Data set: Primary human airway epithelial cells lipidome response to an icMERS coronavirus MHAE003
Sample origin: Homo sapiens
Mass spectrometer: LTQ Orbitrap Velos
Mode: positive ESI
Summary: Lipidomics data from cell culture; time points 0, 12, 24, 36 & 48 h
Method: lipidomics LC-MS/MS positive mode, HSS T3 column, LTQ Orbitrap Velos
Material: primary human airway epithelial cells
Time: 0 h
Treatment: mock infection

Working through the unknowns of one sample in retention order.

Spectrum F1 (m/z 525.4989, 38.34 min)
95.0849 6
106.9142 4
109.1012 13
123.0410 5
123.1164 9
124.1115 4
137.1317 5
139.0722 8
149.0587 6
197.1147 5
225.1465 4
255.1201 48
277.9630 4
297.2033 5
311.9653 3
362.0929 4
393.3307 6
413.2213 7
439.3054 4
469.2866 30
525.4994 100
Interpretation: By mass alone: 124.1115 C8H14N+, 123.1164 C9H15+, 109.1012 C8H13+, 95.0849 C7H11+.

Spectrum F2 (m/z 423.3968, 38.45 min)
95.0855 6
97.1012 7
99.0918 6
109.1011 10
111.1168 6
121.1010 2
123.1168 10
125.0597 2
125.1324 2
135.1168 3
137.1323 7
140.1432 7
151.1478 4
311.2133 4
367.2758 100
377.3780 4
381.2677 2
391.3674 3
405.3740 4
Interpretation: By mass alone: 140.1432 C9H18N+, 137.1323 C10H17+, 123.1168 C9H15+, 111.1168 C8H15+, 109.1011 C8H13+, 99.0918 C5H11N2+, 97.1012 C7H13+, 95.0855 C7H11+.

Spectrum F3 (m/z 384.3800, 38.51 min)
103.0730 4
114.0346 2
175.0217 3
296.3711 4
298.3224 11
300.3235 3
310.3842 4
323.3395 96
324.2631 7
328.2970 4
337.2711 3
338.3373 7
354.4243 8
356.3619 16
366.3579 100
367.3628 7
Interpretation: Tentative composition C24H50NO2+. This scan alone may not settle the call. Much of the strong signal is not assigned to this ion.

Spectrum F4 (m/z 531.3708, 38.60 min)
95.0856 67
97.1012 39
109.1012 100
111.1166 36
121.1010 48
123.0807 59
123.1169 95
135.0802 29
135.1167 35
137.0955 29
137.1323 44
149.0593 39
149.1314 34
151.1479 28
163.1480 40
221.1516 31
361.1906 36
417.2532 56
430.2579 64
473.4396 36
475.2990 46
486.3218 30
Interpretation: By mass alone: 163.1480 C12H19+, 151.1479 C11H19+, 137.1323 C10H17+, 135.1167 C10H15+, 123.1169 C9H15+, 121.1010 C9H13+, 111.1166 C8H15+, 109.1012 C8H13+, 97.1012 C7H13+, 95.0856 C7H11+.

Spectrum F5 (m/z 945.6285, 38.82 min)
249.0668 3
305.1301 16 C17H22O3P+
361.1924 100
417.2549 28
473.3180 3
Interpretation: Tentative composition C58H91O6P2+. Confidence 0.65.
Candidates for C29H45O3P [2M+H]+, with the chance of each: 0.29 bis(2,4-ditert-butylphenyl) methyl phosphite, COP(Oc1ccc(C(C)(C)C)cc1C(C)(C)C)Oc1ccc(C(C)(C)C)cc1C(C)(C)C | 0.11 CC(C)(C)c1ccc(OP(C)(=O)Oc2ccc(C(C)(C)C)cc2C(C)(C)C)c(C(C)(C)C)c1 | 0.60 other

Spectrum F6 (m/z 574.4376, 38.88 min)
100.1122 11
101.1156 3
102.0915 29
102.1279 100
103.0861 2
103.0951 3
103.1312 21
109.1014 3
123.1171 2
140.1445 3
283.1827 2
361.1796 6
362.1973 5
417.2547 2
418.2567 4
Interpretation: By mass alone: 102.1279 C6H16N+, 100.1122 C6H14N+.

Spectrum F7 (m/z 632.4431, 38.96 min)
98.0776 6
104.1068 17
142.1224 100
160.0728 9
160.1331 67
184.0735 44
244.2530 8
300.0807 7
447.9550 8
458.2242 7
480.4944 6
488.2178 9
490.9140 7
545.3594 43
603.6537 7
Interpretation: Candidate ion formulas, none certain: C37H63NO5P+ 0.14. By mass alone: 104.1068 C5H14NO+.

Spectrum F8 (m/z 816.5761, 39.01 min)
136.9128 4
184.0732 100 C5H15NO4P+
184.9515 4
211.1958 5
361.1794 15
381.9080 4
414.8308 4
418.2442 4
443.2165 4
471.1532 4
473.3105 9
632.8745 4
638.3491 4
638.3891 4
646.1597 4
747.3028 5
Interpretation: Tentatively the lipid PC 36:3;O2 (C44H82NO10P, [M+H]+). Confidence 0.53.

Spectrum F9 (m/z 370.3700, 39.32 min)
282.3152 1
284.3312 7 C19H42N+ (loss of C4H6O2)
296.2945 1
310.3104 5 C20H40NO+ (loss of C3H8O)
310.3464 2 C21H44N+ (loss of C2H4O2)
314.1875 12
326.3417 1 C21H44NO+ (loss of C2H4O)
328.3573 8 C21H46NO+ (loss of C2H2O)
340.3566 2 C22H46NO+ (loss of CH2O)
342.3000 4
352.3575 29 C23H46NO+ (loss of H2O)
355.2267 1
370.3673 100 C23H48NO2+ precursor
Interpretation: Tentative composition C23H48NO2+. Confidence 0.78.

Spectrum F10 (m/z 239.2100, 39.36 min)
95.0855 3
98.0965 22 C6H12N+ (loss of C8H15NO)
116.9680 3
121.1010 2
124.1121 20 C8H14N+ (loss of C6H13NO)
125.0961 27 C8H13O+ (loss of C6H14N2)
126.1277 10 C8H16N+ (loss of C6H11NO)
127.1309 7
138.1277 18 C9H16N+ (loss of C5H11NO)
139.1116 31 C9H15O+ (loss of C5H12N2)
139.1228 5 C8H15N2+ (loss of C6H12O)
140.1262 4
156.1385 3
164.1434 19 C11H18N+ (loss of C3H9NO)
165.1273 6 C11H17O+ (loss of C3H10N2)
178.1590 10 C12H20N+ (loss of C2H7NO)
179.1440 3
182.1538 97 C11H20NO+ (loss of C3H7N)
196.1694 31 C12H22NO+ (loss of C2H5N)
221.2012 11 C14H25N2+ (loss of H2O)
222.1850 32 C14H24NO+ (loss of NH3)
239.2116 100 C14H27N2O+ precursor
Interpretation: Likely formula C14H26N2O ([M+H]+, ion C14H27N2O+). Confidence 0.71.

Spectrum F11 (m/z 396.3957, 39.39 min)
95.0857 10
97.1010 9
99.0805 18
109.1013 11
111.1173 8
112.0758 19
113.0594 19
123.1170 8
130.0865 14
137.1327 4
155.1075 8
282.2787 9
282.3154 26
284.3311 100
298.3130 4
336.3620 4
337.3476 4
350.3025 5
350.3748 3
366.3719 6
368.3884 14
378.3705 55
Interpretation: By mass alone: 155.1075 C9H15O2+, 123.1170 C9H15+, 111.1173 C8H15+, 109.1013 C8H13+, 97.1010 C7H13+, 95.0857 C7H11+.

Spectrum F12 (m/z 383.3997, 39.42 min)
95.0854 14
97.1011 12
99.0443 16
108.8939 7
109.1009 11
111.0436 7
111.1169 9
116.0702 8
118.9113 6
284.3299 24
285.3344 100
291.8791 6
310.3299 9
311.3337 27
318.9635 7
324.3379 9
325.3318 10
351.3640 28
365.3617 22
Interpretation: Composition C24H51N2O+; not identified further. This scan alone may not settle the call.

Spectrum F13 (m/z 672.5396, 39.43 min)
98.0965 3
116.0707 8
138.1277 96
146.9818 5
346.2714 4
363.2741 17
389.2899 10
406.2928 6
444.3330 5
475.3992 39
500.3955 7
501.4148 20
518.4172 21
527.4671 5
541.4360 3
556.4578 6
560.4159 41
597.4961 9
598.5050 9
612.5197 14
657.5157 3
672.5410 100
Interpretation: Reads as inorganic or metal-containing ion. This scan alone may not settle the call. Confidence 0.78.

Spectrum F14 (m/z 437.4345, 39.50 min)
95.0855 52 C7H11+
96.0889 16
97.1012 74 C7H13+
98.1044 23
109.1011 100 C8H13+
110.1045 33
111.1169 78 C8H15+
112.1201 25
123.1167 81 C9H15+
124.1199 29
125.1325 26 C9H17+
127.1118 19 C8H15O+
137.1323 40 C10H17+
138.1353 17
149.1322 15 C11H17+
151.1479 54 C11H19+
152.1512 25
155.1178 44
156.1208 15
165.1636 15 C12H21+
192.1836 11
420.3854 17
Interpretation: Tentative composition C29H57O2+. Confidence 0.77.

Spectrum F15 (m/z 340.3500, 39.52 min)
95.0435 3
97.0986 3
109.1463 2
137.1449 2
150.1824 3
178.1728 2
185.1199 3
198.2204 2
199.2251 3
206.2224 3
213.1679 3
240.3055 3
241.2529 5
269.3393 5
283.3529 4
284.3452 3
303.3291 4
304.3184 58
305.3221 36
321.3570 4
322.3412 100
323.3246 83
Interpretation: Neutral losses: NH3 to 323.3246, H2O to 322.3412.
